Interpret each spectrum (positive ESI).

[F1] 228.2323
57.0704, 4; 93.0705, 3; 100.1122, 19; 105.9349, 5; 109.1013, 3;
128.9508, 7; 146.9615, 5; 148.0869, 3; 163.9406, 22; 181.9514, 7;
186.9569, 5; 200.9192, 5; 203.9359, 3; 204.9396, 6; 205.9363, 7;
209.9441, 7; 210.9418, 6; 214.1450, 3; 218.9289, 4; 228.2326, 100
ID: Tentative composition C14H30NO+. The call may need more than this one scan. Retention 3 s.

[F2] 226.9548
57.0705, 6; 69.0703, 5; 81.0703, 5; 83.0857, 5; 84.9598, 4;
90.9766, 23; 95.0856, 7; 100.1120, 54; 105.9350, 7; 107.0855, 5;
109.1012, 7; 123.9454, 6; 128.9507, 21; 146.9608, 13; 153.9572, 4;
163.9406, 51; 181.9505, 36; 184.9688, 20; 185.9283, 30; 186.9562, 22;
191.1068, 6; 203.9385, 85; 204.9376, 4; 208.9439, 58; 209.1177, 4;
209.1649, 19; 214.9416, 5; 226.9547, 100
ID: Reads as inorganic or metal-containing ion. Estimated probability 0.80. Retention 8 s.

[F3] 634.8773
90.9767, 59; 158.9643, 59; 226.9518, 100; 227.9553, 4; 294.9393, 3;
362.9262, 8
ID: Reads as inorganic or metal-containing ion. Estimated probability 0.80. Retention 17 s.

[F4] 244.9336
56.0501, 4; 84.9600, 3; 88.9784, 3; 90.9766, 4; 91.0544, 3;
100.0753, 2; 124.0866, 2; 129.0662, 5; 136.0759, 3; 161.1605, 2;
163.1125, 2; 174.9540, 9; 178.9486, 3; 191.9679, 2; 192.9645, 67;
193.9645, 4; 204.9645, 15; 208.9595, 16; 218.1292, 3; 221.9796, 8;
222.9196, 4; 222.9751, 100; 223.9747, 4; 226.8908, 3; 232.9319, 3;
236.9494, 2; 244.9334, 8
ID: Reads as inorganic or metal-containing ion. Estimated probability 0.80. Retention 19 s.

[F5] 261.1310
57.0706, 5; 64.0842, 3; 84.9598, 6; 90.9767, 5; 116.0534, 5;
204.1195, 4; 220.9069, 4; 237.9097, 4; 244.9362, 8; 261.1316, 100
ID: Ion formula C10H22NaO6+; adduct and structure open. This ion alone may not settle the call. Retention 57 s.

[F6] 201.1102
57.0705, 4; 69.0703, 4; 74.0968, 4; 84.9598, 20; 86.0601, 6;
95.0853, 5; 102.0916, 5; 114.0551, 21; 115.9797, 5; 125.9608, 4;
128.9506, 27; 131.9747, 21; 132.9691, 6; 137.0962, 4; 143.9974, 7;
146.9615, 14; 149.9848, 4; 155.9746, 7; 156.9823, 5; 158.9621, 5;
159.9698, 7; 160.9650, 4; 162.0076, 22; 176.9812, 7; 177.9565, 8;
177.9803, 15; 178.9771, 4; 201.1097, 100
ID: Small ions: 95.0853 C7H11+, 57.0705 C4H9+. No formula scored well. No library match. Retention 64 s.

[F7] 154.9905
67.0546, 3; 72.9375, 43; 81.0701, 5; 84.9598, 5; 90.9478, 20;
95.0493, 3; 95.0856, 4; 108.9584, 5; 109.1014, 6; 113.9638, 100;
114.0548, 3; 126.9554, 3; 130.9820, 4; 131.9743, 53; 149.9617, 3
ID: Reads as inorganic or metal-containing ion. Estimated probability 0.80. Retention 88 s.

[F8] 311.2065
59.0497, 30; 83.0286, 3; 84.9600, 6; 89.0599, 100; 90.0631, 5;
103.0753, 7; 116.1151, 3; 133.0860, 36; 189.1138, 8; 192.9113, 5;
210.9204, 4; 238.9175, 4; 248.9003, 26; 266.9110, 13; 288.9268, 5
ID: C14H31O7+; most likely C14H30O7 as [M+H]+. No structure assigned. This scan alone may not settle the call. Estimated probability 0.92. Retention 126 s.
Annotated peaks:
- m/z 133.0860 C6H13O3+ loss of C8H18O4
- m/z 103.0753 C5H11O2+
- m/z 89.0599 C4H9O2+
- m/z 59.0497 C3H7O+
Ranked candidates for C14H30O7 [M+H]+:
- 0.09 COCCOCCOCCOCCOCCOCCOC
- 0.03 CC(O)COC(C)COCCOCCOCCOCCO (in silico)
- 0.88 none of these

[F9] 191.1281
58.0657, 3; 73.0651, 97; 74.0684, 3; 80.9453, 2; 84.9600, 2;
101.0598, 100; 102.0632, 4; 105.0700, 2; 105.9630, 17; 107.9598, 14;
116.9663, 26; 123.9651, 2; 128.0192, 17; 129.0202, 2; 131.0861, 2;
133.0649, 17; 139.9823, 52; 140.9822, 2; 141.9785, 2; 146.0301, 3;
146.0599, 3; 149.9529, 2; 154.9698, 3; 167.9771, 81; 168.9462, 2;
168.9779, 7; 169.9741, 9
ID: C9H19O4+; most likely C9H18O4 as [M+H]+. No structure assigned. Much of the strong signal is not assigned to this ion. Retention 159 s.

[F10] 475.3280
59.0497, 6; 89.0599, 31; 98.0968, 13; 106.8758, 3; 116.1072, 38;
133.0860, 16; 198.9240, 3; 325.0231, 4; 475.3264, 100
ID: Small ions: 98.0968 C6H12N+, 89.0599 C4H9O2+, 59.0497 C3H7O+. No formula scored well. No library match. Retention 160 s.

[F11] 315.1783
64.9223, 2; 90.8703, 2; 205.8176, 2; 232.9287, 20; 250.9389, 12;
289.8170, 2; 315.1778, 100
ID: Tentative composition C14H28NaO6+. Retention 187 s.

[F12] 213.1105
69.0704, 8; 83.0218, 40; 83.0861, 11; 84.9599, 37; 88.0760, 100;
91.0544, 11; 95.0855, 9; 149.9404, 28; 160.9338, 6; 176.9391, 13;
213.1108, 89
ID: Small ions: 95.0855 C7H11+, 91.0544 C7H7+, 88.0760 C4H10NO+, 83.0861 C6H11+, 69.0704 C5H9+. No formula scored well. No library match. Retention 193 s.

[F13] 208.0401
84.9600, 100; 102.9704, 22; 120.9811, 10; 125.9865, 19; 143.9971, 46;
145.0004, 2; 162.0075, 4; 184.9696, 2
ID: Reads as calcium adduct ion (CaC7H10N3O2+). Estimated probability 0.80. Retention 206 s.

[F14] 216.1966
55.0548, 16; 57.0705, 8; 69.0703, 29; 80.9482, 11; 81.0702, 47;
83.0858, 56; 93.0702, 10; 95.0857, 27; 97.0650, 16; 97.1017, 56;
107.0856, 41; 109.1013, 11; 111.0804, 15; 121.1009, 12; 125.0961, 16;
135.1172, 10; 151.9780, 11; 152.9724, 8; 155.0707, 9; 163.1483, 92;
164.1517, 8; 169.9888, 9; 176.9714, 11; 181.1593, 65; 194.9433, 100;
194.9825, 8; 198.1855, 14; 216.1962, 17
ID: Ion formula C12H26NO2+; adduct and structure open. Estimated probability 1.00. Retention 207 s.
Annotated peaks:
- m/z 216.1962 C12H26NO2+ (precursor)
- m/z 198.1855 C12H24NO+ loss of H2O
- m/z 181.1593 C12H21O+ loss of H2O + NH3
- m/z 163.1483 C12H19+ loss of 2 H2O + NH3
- m/z 135.1172 C10H15+ loss of C2H11NO2
- m/z 121.1009 C9H13+ loss of C3H13NO2
- m/z 111.0804 C7H11O+ loss of C5H15NO
- m/z 109.1013 C8H13+ loss of C4H13NO2
- m/z 107.0856 C8H11+ loss of C4H15NO2
- m/z 97.1017 C7H13+ loss of C5H13NO2
- m/z 97.0650 C6H9O+ loss of C6H17NO
- m/z 95.0857 C7H11+ loss of C5H15NO2
- m/z 93.0702 C7H9+ loss of C5H17NO2
- m/z 83.0858 C6H11+ loss of C6H15NO2
- m/z 81.0702 C6H9+ loss of C6H17NO2
- m/z 69.0703 C5H9+ loss of C7H17NO2
- m/z 57.0705 C4H9+ loss of C8H17NO2
- m/z 55.0548 C4H7+ loss of C8H19NO2

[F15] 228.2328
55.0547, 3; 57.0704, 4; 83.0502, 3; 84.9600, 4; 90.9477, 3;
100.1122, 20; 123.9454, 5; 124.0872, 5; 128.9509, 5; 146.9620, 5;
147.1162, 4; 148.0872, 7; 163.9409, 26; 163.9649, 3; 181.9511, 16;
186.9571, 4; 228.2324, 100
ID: Tentative composition C14H30NO+. This ion alone may not settle the call. Retention 209 s.

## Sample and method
Mass spectrometer: Q Exactive
Sample: run type: blank; method: C18 RP UHPLC, positive LC-MS/MS, Q Exactive
Study: Kulomo-related molecule 94NPD1
